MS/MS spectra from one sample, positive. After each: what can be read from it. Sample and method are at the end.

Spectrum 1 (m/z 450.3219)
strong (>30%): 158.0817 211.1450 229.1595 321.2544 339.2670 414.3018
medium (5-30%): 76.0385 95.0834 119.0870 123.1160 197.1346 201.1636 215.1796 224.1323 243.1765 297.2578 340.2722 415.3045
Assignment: Likely Glycoursodeoxycholic acid, CC(CCC(=O)NCC(=O)O)C1CCC2C3C(O)CC4CC(O)CCC4(C)C3CCC12C (C26H43NO5, [M+H]+). Retention time: 304 s.

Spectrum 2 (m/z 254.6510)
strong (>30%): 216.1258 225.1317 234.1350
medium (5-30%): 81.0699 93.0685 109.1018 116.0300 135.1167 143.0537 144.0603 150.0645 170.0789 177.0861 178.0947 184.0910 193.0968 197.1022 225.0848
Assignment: No formula scored well. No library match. Retention time: 358 s.

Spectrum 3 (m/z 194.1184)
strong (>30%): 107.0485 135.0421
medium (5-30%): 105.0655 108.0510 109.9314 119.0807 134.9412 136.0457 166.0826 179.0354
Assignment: Composition C11H16NO2+; not identified further. This scan alone may not settle the call. Much of the strong signal is not assigned to this ion. Retention time: 321 s.

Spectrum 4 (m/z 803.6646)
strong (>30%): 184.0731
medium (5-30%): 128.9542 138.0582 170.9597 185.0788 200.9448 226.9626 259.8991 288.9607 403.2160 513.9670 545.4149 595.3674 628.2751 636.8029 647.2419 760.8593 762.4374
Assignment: Best ion formula, uncertain: C45H92N2O7P+. Retention time: 371 s.
Peaks: 184.0731 C5H15NO4P+

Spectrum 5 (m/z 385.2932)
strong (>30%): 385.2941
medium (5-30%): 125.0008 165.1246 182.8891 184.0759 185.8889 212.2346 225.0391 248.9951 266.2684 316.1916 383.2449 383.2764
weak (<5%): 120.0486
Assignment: Reads as siloxane background ion. This scan alone may not settle the call. Retention time: 401 s.

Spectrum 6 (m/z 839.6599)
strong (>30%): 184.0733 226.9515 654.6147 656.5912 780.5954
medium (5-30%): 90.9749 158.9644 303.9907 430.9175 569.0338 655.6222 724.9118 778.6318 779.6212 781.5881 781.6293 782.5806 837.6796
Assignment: Best ion formula, uncertain: C46H93N2NaO7P+. This scan alone may not settle the call. Retention time: 404 s.

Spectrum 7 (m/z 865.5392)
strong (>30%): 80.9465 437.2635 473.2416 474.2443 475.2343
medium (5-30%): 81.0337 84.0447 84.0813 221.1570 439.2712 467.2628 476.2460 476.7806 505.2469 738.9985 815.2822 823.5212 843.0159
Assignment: Small ions: 84.0813 C5H10N+, 84.0447 C4H6NO+, 81.0337 C5H5O+. No formula scored well. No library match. Retention time: 359 s.

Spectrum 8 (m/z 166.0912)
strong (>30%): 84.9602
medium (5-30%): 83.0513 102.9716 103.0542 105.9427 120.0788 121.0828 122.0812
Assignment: No formula scored well. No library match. Retention time: 317 s.

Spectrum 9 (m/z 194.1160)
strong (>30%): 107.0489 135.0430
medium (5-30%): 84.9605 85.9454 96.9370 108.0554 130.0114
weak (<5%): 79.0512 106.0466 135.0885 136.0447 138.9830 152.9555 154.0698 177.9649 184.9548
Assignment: Neutral losses: C3H9N to 135.0430. No formula scored well. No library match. Retention time: 300 s.

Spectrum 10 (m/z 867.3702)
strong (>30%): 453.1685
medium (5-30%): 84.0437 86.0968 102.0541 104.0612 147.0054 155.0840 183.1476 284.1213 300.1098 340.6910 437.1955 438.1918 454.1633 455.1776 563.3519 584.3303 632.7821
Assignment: Small ions: 102.0541 C4H8NO2+, 86.0968 C5H12N+, 84.0437 C4H6NO+. No formula scored well. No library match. Retention time: 330 s.

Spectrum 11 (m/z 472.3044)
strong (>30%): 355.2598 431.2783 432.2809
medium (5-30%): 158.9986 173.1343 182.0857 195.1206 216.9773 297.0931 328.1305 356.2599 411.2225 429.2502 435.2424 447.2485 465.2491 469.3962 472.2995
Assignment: C26H43NNaO5+; most likely C26H43NO5 as [M+Na]+. No structure assigned. This scan alone may not settle the call. Retention time: 298 s.
Candidates for C26H43NO5 [M+Na]+, with the chance of each: glycodeoxycholic acid, CC(CCC(=O)NCC(=O)O)C1CCC2C3CCC4CC(O)CCC4(C)C3CC(O)C12C: 23% | CC(CCC(=O)O)C1CCC2C3CCC4CC(OC(=O)CN)CCC4(C)C3CC(O)C12C: 5% | none of these: 72%
Peaks: 355.2598 C22H36NaO2+ | 356.2599 C23H34NO2+ | 429.2502 C23H36NNaO5+• | 472.2995 precursor

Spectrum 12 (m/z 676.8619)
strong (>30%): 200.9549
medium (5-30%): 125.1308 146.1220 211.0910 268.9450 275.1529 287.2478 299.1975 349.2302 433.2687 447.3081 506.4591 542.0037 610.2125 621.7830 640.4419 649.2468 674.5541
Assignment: Reads as inorganic or metal-containing ion. This scan alone may not settle the call. Retention time: 397 s.

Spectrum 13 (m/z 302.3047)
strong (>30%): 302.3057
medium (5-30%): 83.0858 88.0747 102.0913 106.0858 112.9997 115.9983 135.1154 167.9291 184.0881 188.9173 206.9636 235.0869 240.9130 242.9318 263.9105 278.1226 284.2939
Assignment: Best ion formula, uncertain: C18H40NO2+. Retention time: 304 s.

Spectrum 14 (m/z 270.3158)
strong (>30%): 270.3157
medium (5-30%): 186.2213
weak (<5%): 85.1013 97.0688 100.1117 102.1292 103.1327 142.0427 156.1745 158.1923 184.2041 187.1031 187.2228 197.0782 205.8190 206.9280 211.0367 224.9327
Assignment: Composition C18H40N+; not identified further. This scan alone may not settle the call. Retention time: 325 s.
Peaks: 85.1013 C6H13+ | 100.1117 C6H14N+ | 186.2213 C12H28N+ (C6H12 lost) | 270.3157 precursor

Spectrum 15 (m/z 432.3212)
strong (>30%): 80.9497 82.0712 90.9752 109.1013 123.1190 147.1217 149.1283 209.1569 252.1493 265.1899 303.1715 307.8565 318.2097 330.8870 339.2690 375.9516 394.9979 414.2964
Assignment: Small ions: 149.1283 C6H17N2O2+, 109.1013 C8H13+. No formula scored well. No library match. Retention time: 304 s.

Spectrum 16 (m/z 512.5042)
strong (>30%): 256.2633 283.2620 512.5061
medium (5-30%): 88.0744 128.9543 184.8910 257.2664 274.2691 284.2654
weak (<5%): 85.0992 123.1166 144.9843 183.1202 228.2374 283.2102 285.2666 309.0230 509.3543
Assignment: Composition C32H66NO3+; not identified further. This scan alone may not settle the call. Retention time: 403 s.
Peaks: 123.1166 C9H15+ | 256.2633 C16H34NO+ | 283.2620 C18H35O2+ | 512.5061 precursor

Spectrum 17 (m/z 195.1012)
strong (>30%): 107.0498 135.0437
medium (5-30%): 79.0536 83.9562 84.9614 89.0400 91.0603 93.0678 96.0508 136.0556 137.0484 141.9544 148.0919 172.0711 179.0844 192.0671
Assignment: Composition C11H15O3+; not identified further. This scan alone may not settle the call. Retention time: 332 s.
Peaks: 79.0536 C6H7+ | 107.0498 C7H7O+ (C4H8O2 lost) | 135.0437 C8H7O2+ (C3H8O lost)

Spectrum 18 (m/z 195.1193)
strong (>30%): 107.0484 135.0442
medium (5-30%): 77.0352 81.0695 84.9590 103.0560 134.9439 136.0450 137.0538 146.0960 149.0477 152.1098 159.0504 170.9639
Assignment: Small ions: 81.0695 C6H9+. No formula scored well. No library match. Retention time: 316 s.

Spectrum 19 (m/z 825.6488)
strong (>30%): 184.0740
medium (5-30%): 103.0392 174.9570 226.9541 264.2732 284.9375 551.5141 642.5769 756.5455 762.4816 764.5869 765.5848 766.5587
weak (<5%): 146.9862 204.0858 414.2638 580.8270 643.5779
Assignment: Best ion formula, uncertain: C47H90N2O7P+. Retention time: 389 s.
Peaks: 103.0392 C4H7O3+ | 184.0740 C5H15NO4P+ | 551.5141 C34H67N2O3+

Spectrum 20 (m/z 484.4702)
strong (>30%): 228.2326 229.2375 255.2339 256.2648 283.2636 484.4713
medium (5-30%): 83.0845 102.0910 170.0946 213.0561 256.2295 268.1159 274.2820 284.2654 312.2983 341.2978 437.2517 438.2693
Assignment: Composition C30H62NO3+; not identified further. This scan alone may not settle the call. Retention time: 398 s.
Peaks: 102.0910 C5H12NO+ | 228.2326 C14H30NO+ | 256.2648 C16H34NO+ | 283.2636 C18H35O2+ | 484.4713 precursor

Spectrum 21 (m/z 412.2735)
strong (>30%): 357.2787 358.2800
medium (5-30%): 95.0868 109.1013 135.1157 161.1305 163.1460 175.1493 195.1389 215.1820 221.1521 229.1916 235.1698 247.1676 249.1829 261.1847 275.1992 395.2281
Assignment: Small ions: 109.1013 C8H13+. No formula scored well. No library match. Retention time: 356 s.

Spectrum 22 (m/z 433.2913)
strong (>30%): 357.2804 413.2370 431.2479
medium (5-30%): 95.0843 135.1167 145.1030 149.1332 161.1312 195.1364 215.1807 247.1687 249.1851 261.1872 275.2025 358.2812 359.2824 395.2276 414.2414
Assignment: Composition C24H42NaO5+; not identified further. This ion alone may not settle the call. Much of the strong signal is not assigned to this ion. Retention time: 356 s.

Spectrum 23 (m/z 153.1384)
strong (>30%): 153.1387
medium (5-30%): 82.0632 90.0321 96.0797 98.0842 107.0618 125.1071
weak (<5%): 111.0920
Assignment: Composition C9H17N2+; not identified further. This scan alone may not settle the call. Retention time: 378 s.
Peaks: 111.0920 C6H11N2+ (C3H6 lost) | 125.1071 C7H13N2+ (C2H4 lost) | 153.1387 precursor

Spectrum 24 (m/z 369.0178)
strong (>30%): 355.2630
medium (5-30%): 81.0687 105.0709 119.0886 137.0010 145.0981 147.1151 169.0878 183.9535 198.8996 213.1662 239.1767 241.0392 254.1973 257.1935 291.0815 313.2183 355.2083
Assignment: No formula scored well. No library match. Retention time: 302 s.

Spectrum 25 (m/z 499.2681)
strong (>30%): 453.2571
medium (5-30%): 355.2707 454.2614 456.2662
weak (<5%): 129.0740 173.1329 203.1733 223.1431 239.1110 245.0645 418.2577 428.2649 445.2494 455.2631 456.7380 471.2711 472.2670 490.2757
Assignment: Best ion formula, uncertain: C29H39O7+. This scan alone may not settle the call. Retention time: 296 s.

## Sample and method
Acquired on: maXis
Study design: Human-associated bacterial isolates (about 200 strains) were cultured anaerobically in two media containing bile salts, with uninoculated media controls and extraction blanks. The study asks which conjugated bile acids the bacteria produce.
Strain: Gardnerella vaginalis JCP8017A
Run type: medium control
Time: 72 h anaerobic incubation
Extract: methanol
Medium: fecal culture medium with bile salts
Method: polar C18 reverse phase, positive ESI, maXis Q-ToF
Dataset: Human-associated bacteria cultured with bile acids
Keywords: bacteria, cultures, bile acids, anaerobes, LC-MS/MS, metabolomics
